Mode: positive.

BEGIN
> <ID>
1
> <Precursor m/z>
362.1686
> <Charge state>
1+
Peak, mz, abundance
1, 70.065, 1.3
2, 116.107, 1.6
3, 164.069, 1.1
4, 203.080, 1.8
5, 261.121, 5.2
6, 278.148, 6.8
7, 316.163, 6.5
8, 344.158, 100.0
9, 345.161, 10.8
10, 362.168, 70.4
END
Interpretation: Likely formula C16H25N3O5 ([M+Na]+, ion C16H25N3NaO5+). Likely class: Carboxylic acids and derivatives. It comes off at 1.9 min.
Fragment ions: 362.168: C16H25N3NaO5+ precursor; 344.158: C16H23N3NaO4+ (loss of H2O); 316.163: C15H23N3NaO3+ (loss of CH2O2); 278.148: C12H21N3NaO3+ (loss of C4H4O2); 261.121: C12H18N2NaO3+

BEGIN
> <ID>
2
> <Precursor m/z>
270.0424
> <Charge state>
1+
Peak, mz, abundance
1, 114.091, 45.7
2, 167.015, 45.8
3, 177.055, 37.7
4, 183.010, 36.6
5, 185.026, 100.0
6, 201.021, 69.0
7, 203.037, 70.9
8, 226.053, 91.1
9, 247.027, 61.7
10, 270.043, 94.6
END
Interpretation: Likely iron adduct ion: FeC10H16NO4+. It comes off at 2.8 min.

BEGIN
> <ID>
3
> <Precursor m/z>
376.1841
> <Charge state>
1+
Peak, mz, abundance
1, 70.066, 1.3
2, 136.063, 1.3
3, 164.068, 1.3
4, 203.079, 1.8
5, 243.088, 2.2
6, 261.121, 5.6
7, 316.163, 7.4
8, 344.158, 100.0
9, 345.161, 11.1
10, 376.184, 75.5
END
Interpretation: Ion formula probably C17H27N3NaO5+. Likely class: Carboxylic acids and derivatives. It comes off at 2.7 min.
Fragment ions: 376.184: C17H27N3NaO5+ precursor; 344.158: C16H23N3NaO4+ (loss of CH4O); 316.163: C15H23N3NaO3+ (loss of C2H4O2); 261.121: C12H18N2NaO3+

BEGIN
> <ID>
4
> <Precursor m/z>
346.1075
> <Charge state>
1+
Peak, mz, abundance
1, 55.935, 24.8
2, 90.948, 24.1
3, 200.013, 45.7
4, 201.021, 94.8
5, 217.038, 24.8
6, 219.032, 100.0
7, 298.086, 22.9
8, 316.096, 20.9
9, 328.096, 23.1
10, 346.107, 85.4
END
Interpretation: Precursor loses CH2O to 316.096. It comes off at 1.9 min.

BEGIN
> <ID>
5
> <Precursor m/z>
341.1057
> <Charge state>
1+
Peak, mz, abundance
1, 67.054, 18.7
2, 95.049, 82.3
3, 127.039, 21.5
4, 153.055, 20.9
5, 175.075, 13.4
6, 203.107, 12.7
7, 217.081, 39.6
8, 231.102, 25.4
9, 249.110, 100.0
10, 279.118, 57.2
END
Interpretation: Fragments with one fitting formula: 153.055 C8H9O3+, 127.039 C6H7O3+, 95.049 C6H7O+, 67.054 C5H7+. It comes off at 3.1 min.

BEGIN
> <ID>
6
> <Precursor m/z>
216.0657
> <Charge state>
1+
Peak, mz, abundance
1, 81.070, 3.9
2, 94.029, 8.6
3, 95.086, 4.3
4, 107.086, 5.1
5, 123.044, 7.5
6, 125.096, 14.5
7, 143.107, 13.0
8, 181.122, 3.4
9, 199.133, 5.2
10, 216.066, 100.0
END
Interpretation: Fragments with one fitting formula: 123.044 C7H7O2+, 94.029 C5H4NO+. It comes off at 3.3 min.

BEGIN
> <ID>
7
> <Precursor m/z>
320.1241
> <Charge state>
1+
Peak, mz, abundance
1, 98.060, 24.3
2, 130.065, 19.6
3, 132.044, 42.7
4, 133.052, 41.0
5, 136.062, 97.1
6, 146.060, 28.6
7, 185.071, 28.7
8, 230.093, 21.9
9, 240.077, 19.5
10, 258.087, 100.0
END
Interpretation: Likely formula C15H17N3O5 ([M+H]+, ion C15H18N3O5+). It comes off at 2.4 min.
Fragment ions: 258.087: C13H12N3O3+ (loss of C2H6O2); 240.077: C13H10N3O2+ (loss of C2H8O3); 230.093: C12H12N3O2+ (loss of C3H6O3); 185.071: C11H9N2O+; 146.060: C9H8NO+; 133.052: C8H7NO+•; 132.044: C8H6NO+; 130.065: C9H8N+; 98.060: C5H8NO+

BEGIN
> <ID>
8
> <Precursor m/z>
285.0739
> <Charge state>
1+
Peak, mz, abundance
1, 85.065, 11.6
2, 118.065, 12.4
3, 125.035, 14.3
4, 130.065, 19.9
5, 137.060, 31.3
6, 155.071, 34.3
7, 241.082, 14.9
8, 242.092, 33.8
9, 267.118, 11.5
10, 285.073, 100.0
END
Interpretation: Fragments with one fitting formula: 155.071 C8H11O3+, 130.065 C9H8N+, 125.035 C5H5N2O2+, 118.065 C8H8N+, 85.065 C5H9O+. Commonly read as 130.065 (indole methylene), though other structures fit. It comes off at 2.8 min.

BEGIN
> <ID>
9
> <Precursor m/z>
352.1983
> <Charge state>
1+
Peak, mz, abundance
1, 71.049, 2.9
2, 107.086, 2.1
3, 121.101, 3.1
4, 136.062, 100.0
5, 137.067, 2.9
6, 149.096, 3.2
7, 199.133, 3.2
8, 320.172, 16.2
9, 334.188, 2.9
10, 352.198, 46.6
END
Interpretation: Likely formula C16H25N5O4 ([M+H]+, ion C16H26N5O4+). It comes off at 2.9 min.
Fragment ions: 352.198: C16H26N5O4+ precursor; 320.172: C15H22N5O3+ (loss of CH4O); 136.062: C5H6N5+

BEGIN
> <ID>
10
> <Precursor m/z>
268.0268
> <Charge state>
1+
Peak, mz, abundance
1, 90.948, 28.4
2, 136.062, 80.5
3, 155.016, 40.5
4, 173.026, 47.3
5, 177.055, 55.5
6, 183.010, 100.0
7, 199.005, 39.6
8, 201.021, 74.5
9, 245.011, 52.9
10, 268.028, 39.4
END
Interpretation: Likely iron adduct ion: FeC10H14NO4+. It comes off at 2.6 min.

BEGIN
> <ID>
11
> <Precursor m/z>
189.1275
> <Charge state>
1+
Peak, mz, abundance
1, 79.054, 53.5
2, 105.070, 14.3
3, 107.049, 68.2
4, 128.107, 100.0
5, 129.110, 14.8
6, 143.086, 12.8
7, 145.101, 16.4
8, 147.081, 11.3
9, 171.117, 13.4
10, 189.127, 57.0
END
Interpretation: The ion is C13H17O+. It comes off at 2.6 min.
Fragment ions: 189.127: C13H17O+ precursor; 171.117: C13H15+ (loss of H2O); 147.081: C10H11O+ (loss of C3H6); 145.101: C11H13+ (loss of C2H4O); 143.086: C11H11+ (loss of C2H6O); 107.049: C7H7O+ (loss of C6H10); 105.070: C8H9+ (loss of C5H8O); 79.054: C6H7+

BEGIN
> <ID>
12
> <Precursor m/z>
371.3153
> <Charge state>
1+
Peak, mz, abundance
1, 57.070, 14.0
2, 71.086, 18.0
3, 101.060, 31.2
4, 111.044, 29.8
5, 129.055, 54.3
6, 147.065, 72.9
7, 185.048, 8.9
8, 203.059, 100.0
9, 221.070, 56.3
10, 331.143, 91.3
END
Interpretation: The ion is C22H43O4+. Much of the strong signal is not assigned to this ion. It comes off at 1.9 min.

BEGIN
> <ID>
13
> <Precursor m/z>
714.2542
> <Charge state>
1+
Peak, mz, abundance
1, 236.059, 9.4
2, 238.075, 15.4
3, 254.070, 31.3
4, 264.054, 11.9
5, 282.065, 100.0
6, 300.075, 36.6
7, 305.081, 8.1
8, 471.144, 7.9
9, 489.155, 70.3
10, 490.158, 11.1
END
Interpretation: Formula candidates: C31H44N3O14S+ (score 0.24, explains 100%). It comes off at 2.7 min.

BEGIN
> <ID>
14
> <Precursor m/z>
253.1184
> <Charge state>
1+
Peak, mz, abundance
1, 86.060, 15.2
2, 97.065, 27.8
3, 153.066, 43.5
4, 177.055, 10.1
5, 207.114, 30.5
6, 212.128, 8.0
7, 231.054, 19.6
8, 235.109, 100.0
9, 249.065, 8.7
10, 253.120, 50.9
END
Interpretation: Likely formula C12H16N2O4 ([M+H]+, ion C12H17N2O4+). It comes off at 2.9 min.
Chance of each structure for C12H16N2O4 [M+H]+: CN1C(=O)NC(=O)C(C)(C2=CC(O)CCC2)C1=O: 7%; 3-ethyl-2,5-pyrazinedipropanoic acid, CCc1nc(CCC(=O)O)cnc1CCC(=O)O: 5%; not listed: 88%
Fragment ions: 253.120: C12H17N2O4+ precursor; 235.109: C12H15N2O3+ (loss of H2O); 177.055: C10H9O3+ (loss of C2H8N2O); 153.066: C7H9N2O2+; 97.065: C6H9O+; 86.060: C4H8NO+

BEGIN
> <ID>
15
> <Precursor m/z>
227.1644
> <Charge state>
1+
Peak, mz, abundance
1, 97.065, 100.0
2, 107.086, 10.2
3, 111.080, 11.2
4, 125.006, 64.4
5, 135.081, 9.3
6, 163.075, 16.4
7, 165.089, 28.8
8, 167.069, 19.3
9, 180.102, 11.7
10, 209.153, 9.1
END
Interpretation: Likely formula C13H22O3 ([M+H]+, ion C13H23O3+). It comes off at 3.0 min.

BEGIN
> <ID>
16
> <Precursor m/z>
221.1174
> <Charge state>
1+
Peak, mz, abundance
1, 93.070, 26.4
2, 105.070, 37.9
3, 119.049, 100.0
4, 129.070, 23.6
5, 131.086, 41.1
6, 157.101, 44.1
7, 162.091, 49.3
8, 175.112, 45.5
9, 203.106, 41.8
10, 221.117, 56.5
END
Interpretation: Likely formula C13H16O3 ([M+H]+, ion C13H17O3+). It comes off at 3.4 min.
Fragment ions: 221.117: C13H17O3+ precursor; 203.106: C13H15O2+ (loss of H2O); 175.112: C12H15O+ (loss of CH2O2); 157.101: C12H13+ (loss of CH2O2 + H2O); 131.086: C10H11+ (loss of C3H6O3); 129.070: C10H9+ (loss of C3H8O3); 119.049: C8H7O+; 105.070: C8H9+; 93.070: C7H9+

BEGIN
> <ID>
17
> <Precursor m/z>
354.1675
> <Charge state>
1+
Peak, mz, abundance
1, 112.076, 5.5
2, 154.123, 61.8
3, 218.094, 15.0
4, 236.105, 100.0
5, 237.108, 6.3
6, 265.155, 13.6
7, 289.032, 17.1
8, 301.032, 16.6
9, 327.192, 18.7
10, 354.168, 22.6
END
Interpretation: Formula candidates: C14H29NO7P+ (score 0.16, explains 56%). Fragments with one fitting formula: 154.123 C9H16NO+, 112.076 C6H10NO+. It comes off at 2.1 min.

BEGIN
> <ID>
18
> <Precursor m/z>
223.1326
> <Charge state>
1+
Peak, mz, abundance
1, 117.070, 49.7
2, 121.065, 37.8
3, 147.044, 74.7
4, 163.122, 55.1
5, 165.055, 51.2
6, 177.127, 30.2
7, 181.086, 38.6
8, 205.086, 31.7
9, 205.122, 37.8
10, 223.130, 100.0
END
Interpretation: Precursor loses H2O to 205.122, C3H6 to 181.086, CH2O2 to 177.127. Fragments with one fitting formula: 163.122 C10H15N2+, 121.065 C8H9O+, 117.070 C9H9+. It comes off at 2.7 min.

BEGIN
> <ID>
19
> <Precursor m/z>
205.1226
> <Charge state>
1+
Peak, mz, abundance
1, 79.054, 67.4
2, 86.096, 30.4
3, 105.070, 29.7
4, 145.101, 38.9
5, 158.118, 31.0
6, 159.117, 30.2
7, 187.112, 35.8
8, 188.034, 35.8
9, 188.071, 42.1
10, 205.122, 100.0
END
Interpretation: Precursor loses H2O to 187.112, CH2O2 to 159.117, C2H4O2 to 145.101. Fragments with one fitting formula: 159.117 C12H15+, 145.101 C11H13+, 105.070 C8H9+, 86.096 C5H12N+, 79.054 C6H7+. Commonly read as 86.096 (leucine or isoleucine immonium), though other structures fit. It comes off at 2.8 min.

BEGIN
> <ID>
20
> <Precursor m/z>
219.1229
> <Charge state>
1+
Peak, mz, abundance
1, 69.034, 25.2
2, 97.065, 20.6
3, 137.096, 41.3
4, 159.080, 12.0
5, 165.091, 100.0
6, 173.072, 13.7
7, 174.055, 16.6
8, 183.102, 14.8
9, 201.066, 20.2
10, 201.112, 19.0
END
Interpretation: Tentatively Hydroxysebacic acid, O=C(O)CCCCCCC(O)CC(=O)O or a related isomer (C10H18O5, [M+H]+). It comes off at 2.9 min.
Fragment ions: 201.112: C10H17O4+ (loss of H2O); 183.102: C10H15O3+ (loss of 2 H2O); 165.091: C10H13O2+ (loss of 3 H2O); 137.096: C9H13O+ (loss of CH6O4); 97.065: C6H9O+; 69.034: C4H5O+

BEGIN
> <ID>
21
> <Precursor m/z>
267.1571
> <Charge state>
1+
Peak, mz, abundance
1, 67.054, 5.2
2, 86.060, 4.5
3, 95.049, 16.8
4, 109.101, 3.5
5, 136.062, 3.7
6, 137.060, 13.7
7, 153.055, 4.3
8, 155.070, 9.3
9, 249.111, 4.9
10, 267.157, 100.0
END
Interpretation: Ion formula probably C13H24NaO4+. Another ion of the same compound would help confirm this. It comes off at 3.3 min.
Fragment ions: 267.157: C13H24NaO4+ precursor; 155.070: C8H11O3+; 137.060: C8H9O2+; 109.101: C8H13+; 95.049: C6H7O+; 67.054: C5H7+

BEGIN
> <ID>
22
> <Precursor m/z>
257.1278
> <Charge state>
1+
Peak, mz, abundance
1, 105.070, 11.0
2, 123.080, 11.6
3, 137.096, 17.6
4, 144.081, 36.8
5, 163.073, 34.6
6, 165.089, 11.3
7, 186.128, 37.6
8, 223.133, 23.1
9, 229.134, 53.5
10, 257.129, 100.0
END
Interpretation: Ion formula probably C15H17N2O2+. A better scan would help confirm this. It comes off at 3.2 min.
Fragment ions: 257.129: C15H17N2O2+ precursor; 229.134: C14H17N2O+ (loss of CO); 186.128: C13H16N+ (loss of C2HNO2); 144.081: C10H10N+; 137.096: C9H13O+; 123.080: C8H11O+; 105.070: C8H9+

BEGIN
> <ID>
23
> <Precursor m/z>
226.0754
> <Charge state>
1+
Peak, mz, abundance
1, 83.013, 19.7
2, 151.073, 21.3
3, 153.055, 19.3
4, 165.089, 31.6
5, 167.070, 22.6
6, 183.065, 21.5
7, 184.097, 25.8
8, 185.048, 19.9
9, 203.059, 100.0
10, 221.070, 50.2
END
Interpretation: Not annotated. It comes off at 1.8 min.

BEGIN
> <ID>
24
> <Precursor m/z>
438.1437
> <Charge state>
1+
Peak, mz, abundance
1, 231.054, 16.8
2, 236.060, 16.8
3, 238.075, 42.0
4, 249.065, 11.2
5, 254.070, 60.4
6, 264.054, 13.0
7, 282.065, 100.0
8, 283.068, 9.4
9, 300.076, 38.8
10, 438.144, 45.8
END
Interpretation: No annotation. It comes off at 2.8 min.

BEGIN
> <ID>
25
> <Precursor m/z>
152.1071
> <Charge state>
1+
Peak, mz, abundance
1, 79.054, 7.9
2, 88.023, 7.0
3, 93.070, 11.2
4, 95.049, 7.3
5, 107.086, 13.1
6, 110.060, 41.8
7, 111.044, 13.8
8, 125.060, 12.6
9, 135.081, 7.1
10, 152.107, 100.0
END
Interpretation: Likely formula C9H13NO ([M+H]+, ion C9H14NO+). It comes off at 3.1 min.
Fragment ions: 152.107: C9H14NO+ precursor; 135.081: C9H11O+ (loss of NH3); 110.060: C6H8NO+ (loss of C3H6); 107.086: C8H11+ (loss of CH3NO); 95.049: C6H7O+ (loss of C3H7N); 93.070: C7H9+ (loss of C2H5NO); 79.054: C6H7+ (loss of C3H7NO)

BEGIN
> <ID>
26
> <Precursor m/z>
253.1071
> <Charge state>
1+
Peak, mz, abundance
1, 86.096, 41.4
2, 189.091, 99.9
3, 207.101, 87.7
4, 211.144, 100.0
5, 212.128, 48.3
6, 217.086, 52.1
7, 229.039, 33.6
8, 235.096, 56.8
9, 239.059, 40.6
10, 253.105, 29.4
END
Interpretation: Precursor loses H2O to 235.096, 2 H2O to 217.086, CH2O2 to 207.101, CH2O2 + H2O to 189.091. Fragments with one fitting formula: 86.096 C5H12N+. Commonly read as 86.096 (leucine or isoleucine immonium), though other structures fit. It comes off at 2.6 min.

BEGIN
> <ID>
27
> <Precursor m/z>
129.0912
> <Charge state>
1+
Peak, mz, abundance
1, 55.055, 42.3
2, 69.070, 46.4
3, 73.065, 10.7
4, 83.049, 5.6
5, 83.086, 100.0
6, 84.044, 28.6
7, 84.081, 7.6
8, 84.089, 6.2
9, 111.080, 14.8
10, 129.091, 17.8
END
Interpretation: Likely formula C7H12O2 ([M+H]+, ion C7H13O2+). It comes off at 3.3 min.
Fragment ions: 129.091: C7H13O2+ precursor; 111.080: C7H11O+ (loss of H2O); 83.086: C6H11+ (loss of CH2O2); 83.049: C5H7O+ (loss of C2H6O); 73.065: C4H9O+ (loss of C3H4O); 69.070: C5H9+ (loss of C2H4O2); 55.055: C4H7+ (loss of C3H6O2)

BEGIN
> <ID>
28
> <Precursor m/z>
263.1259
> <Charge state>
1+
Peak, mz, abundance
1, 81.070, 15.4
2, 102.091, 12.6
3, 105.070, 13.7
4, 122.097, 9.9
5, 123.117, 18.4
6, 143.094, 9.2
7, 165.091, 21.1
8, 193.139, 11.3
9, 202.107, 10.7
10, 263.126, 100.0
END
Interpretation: Fragments with one fitting formula: 122.097 C8H12N+, 105.070 C8H9+, 102.091 C5H12NO+, 81.070 C6H9+. It comes off at 3.3 min.

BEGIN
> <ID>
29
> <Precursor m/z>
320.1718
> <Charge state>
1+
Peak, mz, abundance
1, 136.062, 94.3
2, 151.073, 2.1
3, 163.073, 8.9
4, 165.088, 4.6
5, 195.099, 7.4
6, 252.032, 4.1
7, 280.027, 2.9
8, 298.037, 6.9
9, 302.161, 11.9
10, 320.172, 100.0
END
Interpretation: Ion formula probably C15H22N5O3+. It comes off at 2.8 min.
Chance of each structure for C15H21N5O3 [M+H]+: O=C(O)CCCCCCCCC(=O)Nc1ncnc2nc[nH]c12 (in silico): 15%; not listed: 85%
Fragment ions: 320.172: C15H22N5O3+ precursor; 302.161: C15H20N5O2+ (loss of H2O); 136.062: C5H6N5+

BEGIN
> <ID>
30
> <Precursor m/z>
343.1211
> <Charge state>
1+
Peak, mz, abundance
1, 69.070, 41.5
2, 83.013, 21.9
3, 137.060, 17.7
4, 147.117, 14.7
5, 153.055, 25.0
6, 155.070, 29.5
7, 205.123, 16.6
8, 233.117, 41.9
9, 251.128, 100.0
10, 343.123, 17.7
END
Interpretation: Likely formula C16H22O6S ([M+H]+, ion C16H23O6S+). It comes off at 3.5 min.
Fragment ions: 343.123: C16H23O6S+ precursor; 251.128: C14H19O4+ (loss of C2H4O2S); 233.117: C14H17O3+; 205.123: C13H17O2+; 155.070: C8H11O3+; 153.055: C8H9O3+; 137.060: C8H9O2+; 83.013: C4H3O2+; 69.070: C5H9+

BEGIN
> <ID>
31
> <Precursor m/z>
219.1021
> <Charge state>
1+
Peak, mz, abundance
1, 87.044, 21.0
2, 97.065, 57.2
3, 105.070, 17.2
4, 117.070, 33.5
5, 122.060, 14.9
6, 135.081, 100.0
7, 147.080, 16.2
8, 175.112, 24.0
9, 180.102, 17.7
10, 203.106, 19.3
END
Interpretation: Likely formula C13H14O3 ([M+H]+, ion C13H15O3+). It comes off at 3.1 min.
Chance of each structure for C13H14O3 [M+H]+: 5-(4-methoxyphenyl)cyclohexane-1,3-dione, COc1ccc(C2CC(=O)CC(=O)C2)cc1: 7%; 7-ethoxy-4,8-dimethylchromen-2-one, CCOc1ccc2c(C)cc(=O)oc2c1C: 5%; not listed: 88%
Fragment ions: 175.112: C12H15O+ (loss of CO2); 147.080: C10H11O+ (loss of C3H4O2); 135.081: C9H11O+ (loss of C4H4O2); 117.070: C9H9+; 105.070: C8H9+; 97.065: C6H9O+; 87.044: C4H7O2+

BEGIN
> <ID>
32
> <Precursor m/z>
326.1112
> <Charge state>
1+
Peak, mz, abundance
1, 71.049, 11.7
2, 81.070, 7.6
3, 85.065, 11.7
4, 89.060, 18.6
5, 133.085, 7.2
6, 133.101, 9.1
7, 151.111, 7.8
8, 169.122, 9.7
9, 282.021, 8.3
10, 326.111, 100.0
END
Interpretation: Fragments with one fitting formula: 151.111 C10H15O+, 89.060 C4H9O2+, 85.065 C5H9O+, 81.070 C6H9+, 71.049 C4H7O+. Commonly read as 89.060 (polyethylene glycol unit), though other structures fit. It comes off at 2.3 min.

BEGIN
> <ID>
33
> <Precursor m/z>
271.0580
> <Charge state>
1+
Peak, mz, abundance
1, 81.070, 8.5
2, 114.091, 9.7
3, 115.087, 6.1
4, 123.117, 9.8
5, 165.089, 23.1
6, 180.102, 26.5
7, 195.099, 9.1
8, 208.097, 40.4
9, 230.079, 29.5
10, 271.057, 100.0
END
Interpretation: The ion is C13H12NaO5+. Another ion of the same compound would help confirm this. It comes off at 2.7 min.

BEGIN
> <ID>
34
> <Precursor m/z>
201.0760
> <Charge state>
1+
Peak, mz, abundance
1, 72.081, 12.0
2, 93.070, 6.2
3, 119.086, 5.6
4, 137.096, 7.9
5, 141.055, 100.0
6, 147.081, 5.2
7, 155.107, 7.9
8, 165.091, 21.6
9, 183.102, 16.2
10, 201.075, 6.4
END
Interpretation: Ion formula probably C9H13O5+. It comes off at 2.4 min.
Fragment ions: 201.075: C9H13O5+ precursor; 141.055: C7H9O3+ (loss of C2H4O2); 93.070: C7H9+

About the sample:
Organism: Alternaria
Mass spectrometer: Q Exactive
Study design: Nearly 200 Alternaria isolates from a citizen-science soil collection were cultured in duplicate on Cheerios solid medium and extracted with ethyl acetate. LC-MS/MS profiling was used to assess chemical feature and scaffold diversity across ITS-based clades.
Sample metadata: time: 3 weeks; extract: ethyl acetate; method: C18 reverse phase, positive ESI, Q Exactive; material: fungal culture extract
Data set: Chemical and Genetic Fungal Diversity
Tags: LCMS, ALTERNARIA
MassIVE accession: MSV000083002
